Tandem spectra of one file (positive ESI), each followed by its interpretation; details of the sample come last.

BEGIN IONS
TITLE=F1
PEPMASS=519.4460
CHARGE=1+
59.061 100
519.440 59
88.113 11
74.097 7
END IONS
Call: Low-mass fragments fit 88.113 C5H14N+, 74.097 C4H12N+, 59.061 C2H7N2+. Retention time: 644 s.

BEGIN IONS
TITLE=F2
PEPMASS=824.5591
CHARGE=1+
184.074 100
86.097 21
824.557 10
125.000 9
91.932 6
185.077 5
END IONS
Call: Probably PC 36:2, C44H84NO8P, as [M+K]+. Another ion of the same compound would help confirm this. Retention time: 654 s.
Peak assignments: 86.097 = C5H12N+; 824.557 = C44H84KNO8P+ precursor

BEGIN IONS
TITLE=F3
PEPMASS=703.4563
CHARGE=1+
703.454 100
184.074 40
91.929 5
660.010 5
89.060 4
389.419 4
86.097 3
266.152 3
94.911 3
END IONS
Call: Low-mass fragments fit 89.060 C4H9O2+, 86.097 C5H12N+. Retention time: 667 s.

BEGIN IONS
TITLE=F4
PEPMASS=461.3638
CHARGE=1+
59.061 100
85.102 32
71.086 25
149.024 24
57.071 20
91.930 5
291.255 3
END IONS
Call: The ion is C29H49O4+. A better scan would help confirm this. Retention time: 670 s.
Peak assignments: 57.071 = C4H9+; 71.086 = C5H11+; 85.102 = C6H13+; 149.024 = C8H5O3+

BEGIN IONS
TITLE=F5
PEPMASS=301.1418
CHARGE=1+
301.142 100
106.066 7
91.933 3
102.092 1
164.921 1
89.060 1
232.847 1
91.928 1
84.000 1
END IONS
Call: Low-mass fragments fit 106.066 C7H8N+, 89.060 C4H9O2+. Often a marker: 89.060 (polyethylene glycol unit); isomers are possible. Retention time: 678 s.

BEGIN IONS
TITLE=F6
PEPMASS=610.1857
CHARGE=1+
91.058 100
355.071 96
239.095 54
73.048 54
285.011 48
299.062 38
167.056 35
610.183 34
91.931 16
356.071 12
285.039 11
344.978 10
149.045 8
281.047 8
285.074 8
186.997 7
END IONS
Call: Reads as siloxane background ion. Retention time: 686 s.

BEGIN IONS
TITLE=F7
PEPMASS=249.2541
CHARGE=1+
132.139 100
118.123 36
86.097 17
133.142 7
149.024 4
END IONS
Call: Low-mass fragments fit 132.139 C7H18NO+, 118.123 C6H16NO+. Retention time: 688 s.

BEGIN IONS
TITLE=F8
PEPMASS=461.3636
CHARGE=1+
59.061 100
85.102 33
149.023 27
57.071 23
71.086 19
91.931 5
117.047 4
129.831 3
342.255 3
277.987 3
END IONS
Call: The ion is C29H49O4+. A better scan would help confirm this. Retention time: 690 s.
Peak assignments: 57.071 = C4H9+; 71.086 = C5H11+; 85.102 = C6H13+; 149.023 = C8H5O3+

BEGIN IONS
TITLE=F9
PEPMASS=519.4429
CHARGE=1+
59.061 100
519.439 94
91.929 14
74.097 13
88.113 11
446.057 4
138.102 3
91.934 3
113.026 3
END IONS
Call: Tentative composition C31H60NaO4+. Another ion of the same compound would help confirm this. Some main peaks are unassigned, so the spectrum may be mixed. Retention time: 697 s.

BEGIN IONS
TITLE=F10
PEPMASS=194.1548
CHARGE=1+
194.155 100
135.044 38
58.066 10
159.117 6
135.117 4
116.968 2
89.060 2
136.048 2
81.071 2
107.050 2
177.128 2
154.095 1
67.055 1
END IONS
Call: Ion C12H20NO+, likely [M+H]+ of C12H19NO; structure open. Retention time: 700 s.

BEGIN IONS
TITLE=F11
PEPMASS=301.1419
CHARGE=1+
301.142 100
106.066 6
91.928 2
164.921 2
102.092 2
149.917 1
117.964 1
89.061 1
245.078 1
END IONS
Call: Low-mass fragments fit 106.066 C7H8N+, 89.061 C4H9O2+. Often a marker: 89.061 (polyethylene glycol unit); isomers are possible. Retention time: 704 s.

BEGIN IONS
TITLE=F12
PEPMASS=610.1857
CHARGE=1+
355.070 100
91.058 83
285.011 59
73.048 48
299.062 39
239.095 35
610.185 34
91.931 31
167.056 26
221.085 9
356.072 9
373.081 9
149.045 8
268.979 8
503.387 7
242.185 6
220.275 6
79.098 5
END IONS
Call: Reads as siloxane background ion. Retention time: 712 s.

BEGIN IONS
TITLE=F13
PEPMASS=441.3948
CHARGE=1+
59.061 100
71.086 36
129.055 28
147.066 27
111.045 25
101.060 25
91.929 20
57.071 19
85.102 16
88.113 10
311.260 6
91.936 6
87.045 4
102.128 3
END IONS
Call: Ion C27H53O4+, likely [M+H]+ of C27H52O4; structure open. Likely class: Fatty Acyls. Retention time: 728 s.
Peak assignments: 57.071 = C4H9+; 71.086 = C5H11+; 85.102 = C6H13+; 87.045 = C4H7O2+; 101.060 = C5H9O2+; 111.045 = C6H7O2+; 129.055 = C6H9O3+; 147.066 = C6H11O4+; 311.260 = C19H35O3+
Possible structures for C27H52O4 [M+H]+ (probability): CCCCCCCCCCCCCOC(=O)CCCCC(=O)OCCCCCCCC (in silico), p=14%; other, p=86%

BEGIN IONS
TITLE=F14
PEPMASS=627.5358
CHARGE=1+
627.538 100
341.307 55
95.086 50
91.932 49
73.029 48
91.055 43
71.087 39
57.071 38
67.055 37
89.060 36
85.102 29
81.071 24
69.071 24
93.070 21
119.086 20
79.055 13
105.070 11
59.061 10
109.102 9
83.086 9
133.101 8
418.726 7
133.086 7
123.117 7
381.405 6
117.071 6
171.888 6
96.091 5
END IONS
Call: Tentative composition C41H71O4+. Retention time: 729 s.
Peak assignments: 57.071 = C4H9+; 67.055 = C5H7+; 69.071 = C5H9+; 71.087 = C5H11+; 73.029 = C3H5O2+; 79.055 = C6H7+; 81.071 = C6H9+; 83.086 = C6H11+; 85.102 = C6H13+; 91.055 = C7H7+; 93.070 = C7H9+; 95.086 = C7H11+; 105.070 = C8H9+; 109.102 = C8H13+; 117.071 = C9H9+; 119.086 = C9H11+; 123.117 = C9H15+; 133.101 = C10H13+; 341.307 = C21H41O3+; 627.538 = C41H71O4+ precursor

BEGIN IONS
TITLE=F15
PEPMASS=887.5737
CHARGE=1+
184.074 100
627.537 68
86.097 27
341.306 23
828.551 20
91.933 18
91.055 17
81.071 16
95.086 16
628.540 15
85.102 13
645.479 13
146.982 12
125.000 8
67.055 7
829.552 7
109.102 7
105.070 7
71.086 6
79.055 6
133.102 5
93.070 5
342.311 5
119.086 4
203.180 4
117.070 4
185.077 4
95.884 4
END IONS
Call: Low-mass fragments fit 133.102 C10H13+, 109.102 C8H13+, 105.070 C8H9+, 95.086 C7H11+, 93.070 C7H9+, 91.055 C7H7+, 86.097 C5H12N+, 85.102 C6H13+, 81.071 C6H9+, 79.055 C6H7+, 71.086 C5H11+, 67.055 C5H7+. Often a marker: 91.055 (benzyl or tropylium); isomers are possible. Retention time: 729 s.

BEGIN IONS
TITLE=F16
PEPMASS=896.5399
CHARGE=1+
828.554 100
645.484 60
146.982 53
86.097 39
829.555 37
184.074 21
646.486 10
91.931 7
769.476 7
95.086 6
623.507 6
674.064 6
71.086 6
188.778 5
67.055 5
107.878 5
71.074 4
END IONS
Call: Low-mass fragments fit 95.086 C7H11+, 86.097 C5H12N+, 71.086 C5H11+. Retention time: 730 s.

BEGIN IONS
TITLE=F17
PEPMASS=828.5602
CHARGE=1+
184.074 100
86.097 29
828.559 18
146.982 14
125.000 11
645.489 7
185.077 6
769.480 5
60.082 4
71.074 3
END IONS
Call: Tentative composition C46H80NNaO8P+. A better scan would help confirm this. Retention time: 731 s.
Peak assignments: 60.082 = C3H10N+; 86.097 = C5H12N+; 146.982 = C2H5NaO4P+; 769.480 = C43H71NaO8P+ (C3H9N lost); 828.559 = C46H80NNaO8P+ precursor

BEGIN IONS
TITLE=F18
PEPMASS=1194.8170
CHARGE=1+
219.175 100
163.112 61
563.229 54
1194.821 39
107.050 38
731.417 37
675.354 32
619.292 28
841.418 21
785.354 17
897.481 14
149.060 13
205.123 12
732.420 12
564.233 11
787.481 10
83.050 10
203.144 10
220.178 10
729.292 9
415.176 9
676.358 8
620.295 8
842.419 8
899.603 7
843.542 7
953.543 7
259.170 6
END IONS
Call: Likely Antioxidant 1010, CC(C)(C)c1cc(CCC(=O)OCC(COC(=O)CCc2cc(C(C)(C)C)c(O)c(C(C)(C)C)c2)(COC(=O)CCc2cc(C(C)(C)C)c(O)c(C(C)(C)C)c2)COC(=O)CCc2cc(C(C)(C)C)c(O)c(C(C)(C)C)c2)cc(C(C)(C)C)c1O (C73H108O12, [M+NH4]+). Retention time: 741 s.
Peak assignments: 83.050 = C5H7O+; 107.050 = C7H7O+ hydroxybenzyl; 149.060 = C9H9O2+; 163.112 = C11H15O+; 203.144 = C14H19O+; 205.123 = C13H17O2+; 219.175 = C15H23O+ from *Cc1cc(C(C)(C)C)c(O)c(C(C)(C)C)c1; 259.170 = C17H23O2+; 415.176 = C23H27O7+; 675.354 = C40H51O9+; 729.292 = C41H45O12+; 731.417 = C44H59O9+; 785.354 = C45H53O12+; 787.481 = C48H67O9+; 841.418 = C49H61O12+; 843.542 = C52H75O9+; 897.481 = C53H69O12+; 899.603 = C56H83O9+; 953.543 = C57H77O12+; 1194.821 = C73H112NO12+ precursor
Possible structures for C73H108O12 [M+NH4]+ (probability): Antioxidant 1010, CC(C)(C)c1cc(CCC(=O)OCC(COC(=O)CCc2cc(C(C)(C)C)c(O)c(C(C)(C)C)c2)(COC(=O)CCc2cc(C(C)(C)C)c(O)c(C(C)(C)C)c2)COC(=O)CCc2cc(C(C)(C)C)c(O)c(C(C)(C)C)c2)cc(C(C)(C)C)c1O, p=83%; other, p=17%

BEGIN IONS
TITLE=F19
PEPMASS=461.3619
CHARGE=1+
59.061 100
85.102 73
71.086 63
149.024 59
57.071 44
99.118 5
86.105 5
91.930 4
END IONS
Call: The ion is C29H49O4+. Likely class: Benzene and substituted derivatives. Retention time: 744 s.
Peak assignments: 57.071 = C4H9+; 71.086 = C5H11+; 85.102 = C6H13+; 99.118 = C7H15+; 149.024 = C8H5O3+

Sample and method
Species: Homo sapiens
Instrument: Q-Exactive
Preparation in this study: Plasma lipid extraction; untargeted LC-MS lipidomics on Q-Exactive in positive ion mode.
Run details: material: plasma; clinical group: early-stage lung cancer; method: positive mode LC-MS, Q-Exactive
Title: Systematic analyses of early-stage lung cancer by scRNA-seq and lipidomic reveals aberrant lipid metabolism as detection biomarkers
